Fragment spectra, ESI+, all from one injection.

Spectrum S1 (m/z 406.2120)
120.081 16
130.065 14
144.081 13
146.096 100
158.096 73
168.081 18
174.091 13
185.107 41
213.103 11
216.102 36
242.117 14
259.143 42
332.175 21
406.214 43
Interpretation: Candidate ion formulas, none certain: C24H28N3O3+ (score 0.79, explains 88%). Top candidate: [M+H]+ of C24H27N3O3. If C24H28N3O3+: fragments: 332.175 C21H22N3O+, 259.143 C15H19N2O2+, 242.117 C15H16NO2+, 216.102 C13H14NO2+, 185.107 C12H13N2+, 174.091 C11H12NO+, 168.081 C12H10N+, 158.096 C11H12N+, 146.096 C10H12N+, 144.081 C10H10N+, 130.065 C9H8N+, 120.081 C8H10N+. Eluted at 4.8 min.

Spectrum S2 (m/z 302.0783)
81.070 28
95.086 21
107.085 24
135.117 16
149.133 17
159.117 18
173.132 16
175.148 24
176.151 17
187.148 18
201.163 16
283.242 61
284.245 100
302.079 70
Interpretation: By mass alone: 149.133 C11H17+, 135.117 C10H15+, 107.085 C8H11+, 95.086 C7H11+, 81.070 C6H9+. Eluted at 4.8 min.

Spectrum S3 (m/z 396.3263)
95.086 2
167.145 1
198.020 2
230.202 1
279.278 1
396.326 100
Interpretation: Ion formula probably C27H42NO+. This ion alone may not settle the call. Eluted at 4.9 min.

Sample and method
Source given for the study: environmental samples
Mass spectrometer: Q Exactive
Method: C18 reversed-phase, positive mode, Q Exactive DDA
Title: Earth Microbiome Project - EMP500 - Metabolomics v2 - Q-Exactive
